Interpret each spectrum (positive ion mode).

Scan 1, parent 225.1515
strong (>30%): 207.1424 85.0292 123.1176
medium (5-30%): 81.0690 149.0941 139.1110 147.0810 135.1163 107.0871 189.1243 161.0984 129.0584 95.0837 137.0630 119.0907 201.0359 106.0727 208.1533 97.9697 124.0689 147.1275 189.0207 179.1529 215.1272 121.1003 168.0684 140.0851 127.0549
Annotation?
Losses from the precursor: H2O to 207.1424. Low-mass fragments fit 107.0871 C8H11+. Retention time: 2.8 min.

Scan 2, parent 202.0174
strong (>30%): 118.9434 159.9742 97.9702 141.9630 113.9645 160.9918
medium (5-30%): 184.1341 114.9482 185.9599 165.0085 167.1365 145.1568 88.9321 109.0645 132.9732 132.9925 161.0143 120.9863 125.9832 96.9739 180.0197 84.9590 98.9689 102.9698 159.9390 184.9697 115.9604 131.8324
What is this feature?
Likely inorganic or metal-containing ion. Estimated probability 0.65. Retention time: 2.4 min.

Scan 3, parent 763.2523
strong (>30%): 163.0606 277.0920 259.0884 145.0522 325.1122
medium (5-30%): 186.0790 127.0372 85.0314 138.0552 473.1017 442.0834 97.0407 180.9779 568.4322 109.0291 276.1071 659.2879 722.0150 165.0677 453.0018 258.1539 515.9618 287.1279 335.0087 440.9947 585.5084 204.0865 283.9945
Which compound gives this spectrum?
Low-mass fragments fit 109.0291 C6H5O2+, 97.0407 C4H5N2O+. Retention time: 2.5 min.

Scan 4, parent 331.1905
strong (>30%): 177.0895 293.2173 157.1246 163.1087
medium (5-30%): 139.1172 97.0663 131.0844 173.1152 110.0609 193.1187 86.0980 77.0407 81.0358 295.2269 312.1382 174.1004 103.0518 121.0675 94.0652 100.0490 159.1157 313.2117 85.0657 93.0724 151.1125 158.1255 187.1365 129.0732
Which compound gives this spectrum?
Low-mass fragments fit 110.0609 C6H8NO+, 94.0652 C6H8N+, 85.0657 C5H9O+. Retention time: 3.8 min.

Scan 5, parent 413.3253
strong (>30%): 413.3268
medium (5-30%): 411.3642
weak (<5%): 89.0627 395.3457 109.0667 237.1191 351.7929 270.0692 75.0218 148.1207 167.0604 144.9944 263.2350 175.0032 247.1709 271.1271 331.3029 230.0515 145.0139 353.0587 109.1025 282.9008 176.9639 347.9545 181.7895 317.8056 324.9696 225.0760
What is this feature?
Low-mass fragments fit 109.1025 C8H13+. Retention time: 6.6 min.

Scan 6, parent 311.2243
strong (>30%): 293.2144 [C18H29O3+] 105.0339 [C7H5O+]
medium (5-30%): 294.2125 295.2375 81.0693 193.1081 139.1156 165.1292 [C11H17O+] 275.2022 [C18H27O2+] 135.0851 145.1033 149.0613 [C9H9O2+] 180.1470 161.1006 105.0746 115.0381 261.9102 121.0702 164.1156 309.1435 108.0917 308.8816 309.1675 199.0367 211.0707 137.1358 91.0565 251.0043
Identity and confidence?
Likely formula C18H30O4 ([M+H]+, ion C18H31O4+). A better scan would help confirm this. Estimated probability 0.74. Retention time: 5.0 min.

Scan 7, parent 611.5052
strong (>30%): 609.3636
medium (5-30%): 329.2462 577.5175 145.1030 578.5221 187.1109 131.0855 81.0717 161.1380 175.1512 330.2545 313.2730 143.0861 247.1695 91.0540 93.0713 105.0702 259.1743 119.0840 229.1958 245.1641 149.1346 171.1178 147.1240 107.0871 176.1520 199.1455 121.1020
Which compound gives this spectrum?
Best ion formula, uncertain: C38H68NaO4+. This ion alone may not settle the call. Much of the strong signal is not assigned to this ion. Retention time: 9.8 min.

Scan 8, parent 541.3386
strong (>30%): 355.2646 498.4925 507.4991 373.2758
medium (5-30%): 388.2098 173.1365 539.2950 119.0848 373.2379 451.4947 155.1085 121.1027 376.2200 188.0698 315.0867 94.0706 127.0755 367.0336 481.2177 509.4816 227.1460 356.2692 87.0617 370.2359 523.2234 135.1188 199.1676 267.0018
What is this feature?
Best ion formula, uncertain: C29H49O9+. Much of the strong signal is not assigned to this ion. Retention time: 3.7 min.

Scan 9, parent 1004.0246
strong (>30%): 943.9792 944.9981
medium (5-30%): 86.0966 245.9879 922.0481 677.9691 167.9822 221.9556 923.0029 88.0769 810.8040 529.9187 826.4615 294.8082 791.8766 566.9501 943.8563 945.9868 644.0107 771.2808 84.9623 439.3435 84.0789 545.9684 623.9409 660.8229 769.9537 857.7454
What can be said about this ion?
Low-mass fragments fit 88.0769 C4H10NO+, 86.0966 C5H12N+. Possible markers: 86.0966 (leucine or isoleucine immonium). Retention time: 1.0 min.

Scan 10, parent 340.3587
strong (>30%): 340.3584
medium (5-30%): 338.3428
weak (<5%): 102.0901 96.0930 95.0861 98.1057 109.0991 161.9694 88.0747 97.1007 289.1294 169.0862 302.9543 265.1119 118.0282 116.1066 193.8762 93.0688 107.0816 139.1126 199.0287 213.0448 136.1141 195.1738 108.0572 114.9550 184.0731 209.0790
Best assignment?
Best ion formula, uncertain: C22H46NO+. Retention time: 8.8 min.

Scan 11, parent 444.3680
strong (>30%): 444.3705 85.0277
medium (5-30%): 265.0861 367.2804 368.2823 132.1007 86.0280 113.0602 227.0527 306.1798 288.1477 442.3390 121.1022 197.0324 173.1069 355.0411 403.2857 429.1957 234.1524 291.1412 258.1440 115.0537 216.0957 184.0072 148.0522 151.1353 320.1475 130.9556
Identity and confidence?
The ion is C25H50NO5+. A better scan would help confirm this. Much of the strong signal is not assigned to this ion. Retention time: 4.6 min.

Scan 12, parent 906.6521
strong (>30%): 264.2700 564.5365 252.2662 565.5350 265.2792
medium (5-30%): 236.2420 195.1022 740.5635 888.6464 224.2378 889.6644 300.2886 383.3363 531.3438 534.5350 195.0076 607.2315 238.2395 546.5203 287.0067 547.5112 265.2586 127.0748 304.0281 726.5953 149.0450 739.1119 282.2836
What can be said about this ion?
Losses from the precursor: H2O to 888.6464. Retention time: 8.9 min.

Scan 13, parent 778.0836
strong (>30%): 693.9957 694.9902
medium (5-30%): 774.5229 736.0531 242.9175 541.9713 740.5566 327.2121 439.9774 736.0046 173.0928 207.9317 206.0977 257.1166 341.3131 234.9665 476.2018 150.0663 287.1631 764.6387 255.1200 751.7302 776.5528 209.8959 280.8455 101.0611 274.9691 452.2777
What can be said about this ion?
Low-mass fragments fit 173.0928 C7H13N2O3+, 101.0611 C5H9O2+. Retention time: 7.8 min.

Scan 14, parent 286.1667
strong (>30%): 128.0720 [C6H10NO2+] 172.0629 174.0774 [C7H12NO4+] 156.0667 [C7H10NO3+]
medium (5-30%): 113.0902 240.1618 [C13H22NO3+] 284.2182 112.0877 98.0611 [C5H8NO+] 82.0642 146.0854 105.0695 [C8H9+] 126.0558 [C6H8NO2+] 154.0554 175.0847 267.1750 242.1780 128.1057 120.0328 284.1822 214.1066 110.0590 253.1494 98.0960 161.1009 97.0662 [C6H9O+] 141.0708 [C11H9+] 169.0940
Which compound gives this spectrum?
Best ion formula, uncertain: C14H24NO5+. Estimated probability 0.53. Retention time: 2.9 min.

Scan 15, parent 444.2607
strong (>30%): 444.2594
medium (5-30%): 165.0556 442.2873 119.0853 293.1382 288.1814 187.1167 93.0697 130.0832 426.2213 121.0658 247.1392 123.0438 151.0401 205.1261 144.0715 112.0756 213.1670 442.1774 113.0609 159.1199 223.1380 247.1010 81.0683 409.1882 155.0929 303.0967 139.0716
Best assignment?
Low-mass fragments fit 155.0929 C6H11N4O+, 121.0658 C8H9O+, 113.0609 C6H9O2+, 93.0697 C7H9+. Retention time: 2.8 min.

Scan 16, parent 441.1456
strong (>30%): 441.1470 [precursor]
medium (5-30%): 204.0463 124.0869 [C6H10N3+] 108.0458 [C6H6NO+] 94.0652 [C6H8N+] 318.0713 186.0329 [C11H6O3+•]
weak (<5%): 145.0494 156.0117 [C6H6NO2S+] 218.1382 97.0293 [C5H5O2+] 122.0659 127.0400 [C6H7O3+] 165.0687 85.0284 [C4H5O2+] 426.1891 156.0780 [C6H10N3O2+] 281.1301 153.0430 [C7H7NO3+•] 285.1619 [C17H21N2O2+] 93.0574 [C6H7N+•] 321.1071 126.0560 [C6H8NO2+] 335.1143 124.0415 281.1876 [C15H25N2O3+] 298.1226 [C13H20N3O3S+] 297.0642
Which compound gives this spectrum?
[M+H]+ of C18H24N4O7S; best candidate, uncertain: Cc1cc(C)nc(NS(=O)(=O)c2ccc(NC3OC(CO)C(O)C(O)C3O)cc2)n1. Estimated probability 0.68. Retention time: 2.7 min.
Ranked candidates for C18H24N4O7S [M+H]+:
- Cc1cc(C)nc(NS(=O)(=O)c2ccc(NC3OC(CO)C(O)C(O)C3O)cc2)n1, p=0.68
- not listed, p=0.32

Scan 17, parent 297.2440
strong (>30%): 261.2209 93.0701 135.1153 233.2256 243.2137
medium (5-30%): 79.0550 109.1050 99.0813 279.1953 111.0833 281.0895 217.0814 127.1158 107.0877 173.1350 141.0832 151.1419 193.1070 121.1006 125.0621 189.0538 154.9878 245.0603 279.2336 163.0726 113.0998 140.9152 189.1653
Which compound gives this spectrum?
The ion is C18H33O3+. Much of the strong signal is not assigned to this ion. Retention time: 4.2 min.

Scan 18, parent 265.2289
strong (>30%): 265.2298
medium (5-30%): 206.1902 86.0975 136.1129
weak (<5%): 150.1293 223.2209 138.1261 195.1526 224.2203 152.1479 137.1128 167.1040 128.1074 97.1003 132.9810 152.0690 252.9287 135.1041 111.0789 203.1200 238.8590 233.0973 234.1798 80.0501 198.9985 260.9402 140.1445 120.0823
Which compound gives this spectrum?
Low-mass fragments fit 150.1293 C10H16N+, 140.1445 C9H18N+, 136.1129 C9H14N+, 120.0823 C8H10N+, 86.0975 C5H12N+, 80.0501 C5H6N+. Possible markers: 86.0975 (leucine or isoleucine immonium). Retention time: 4.7 min.

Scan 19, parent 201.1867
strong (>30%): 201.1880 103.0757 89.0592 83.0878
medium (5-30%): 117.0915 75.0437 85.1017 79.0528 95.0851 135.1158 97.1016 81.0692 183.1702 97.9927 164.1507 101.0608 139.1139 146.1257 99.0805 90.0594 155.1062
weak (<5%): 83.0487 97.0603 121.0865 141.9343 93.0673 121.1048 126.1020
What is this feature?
Low-mass fragments fit 101.0608 C5H9O2+, 97.1016 C7H13+, 85.1017 C6H13+. Retention time: 5.7 min.

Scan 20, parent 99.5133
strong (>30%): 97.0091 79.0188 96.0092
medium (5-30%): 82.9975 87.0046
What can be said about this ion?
Not annotated. Retention time: 5.5 min.

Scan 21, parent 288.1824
strong (>30%): 172.1351 [C9H18NO2+] 288.1814 [precursor] 270.1721 [C14H24NO4+]
medium (5-30%): 242.2171 156.0110 95.0863 [C7H11+] 97.0649 [C6H9O+] 154.1285 173.1430 251.1607 121.0681 117.0585 [C8H7N+•] 140.0470 [C7H8O3+•] 236.0933 79.0538 [C6H7+] 251.1326 240.1999 111.0820 [C7H11O+] 135.0816 [C9H11O+] 200.1321 279.1776 116.0681 151.1221 81.0703 [C6H9+] 98.0621 147.1170 [C11H15+] 149.0652 197.1205 [C14H15N+•]
What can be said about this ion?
The ion is C14H26NO5+. A better scan would help confirm this. Estimated probability 0.93. Retention time: 2.9 min.

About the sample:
Sample origin: Homo sapiens
Mass spectrometer: maXis
Run details: treatment: antibiotic use: <1 month; extract: 90% ethanol; cesarean delivery: No; clinical group: rotavirus vaccine responder; material: stool
Study: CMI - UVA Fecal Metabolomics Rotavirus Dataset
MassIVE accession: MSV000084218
